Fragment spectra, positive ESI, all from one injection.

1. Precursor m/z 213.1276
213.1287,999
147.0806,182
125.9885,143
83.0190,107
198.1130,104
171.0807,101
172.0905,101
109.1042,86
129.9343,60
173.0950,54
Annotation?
Precursor loses C3H6 to 171.0807. Assigned ions: 173.0950 C12H13O+, 171.0807 C12H11O+, 147.0806 C10H11O+. Best ion formula, uncertain: C15H17O+. Retention 3.0 min.

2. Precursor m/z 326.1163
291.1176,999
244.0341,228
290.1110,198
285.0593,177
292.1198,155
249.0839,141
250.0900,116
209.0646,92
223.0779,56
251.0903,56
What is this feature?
Ranked ion formulas (unconfirmed): C15H18F2N3OS+ 0.55. If right, neutral C15H17F2N3OS, [M+H]+. Assuming C15H18F2N3OS+: fragments: 251.0903 C14H16FOS+, 244.0341 C9H8F2N3OS+. Retention 3.1 min.

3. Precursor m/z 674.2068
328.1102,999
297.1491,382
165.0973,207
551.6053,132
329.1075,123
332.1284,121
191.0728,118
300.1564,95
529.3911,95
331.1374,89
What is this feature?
Ranked ion formulas (unconfirmed): C32H36NO15+ 0.22. Retention 3.5 min.

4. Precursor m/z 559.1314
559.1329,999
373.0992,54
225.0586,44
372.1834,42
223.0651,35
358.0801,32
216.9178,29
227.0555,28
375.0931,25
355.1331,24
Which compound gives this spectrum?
No confident match or formula. Retention 5.5 min.

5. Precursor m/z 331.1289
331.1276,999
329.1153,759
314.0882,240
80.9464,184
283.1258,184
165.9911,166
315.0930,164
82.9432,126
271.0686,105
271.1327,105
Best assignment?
Precursor loses CH4S to 283.1258. Ranked ion formulas (unconfirmed): C17H19N2O5+ 0.30. Retention 7.1 min.

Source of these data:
Source: Homo sapiens
MS platform: maXis
Run type: standard
Dataset: DrugMetabolism
Tags: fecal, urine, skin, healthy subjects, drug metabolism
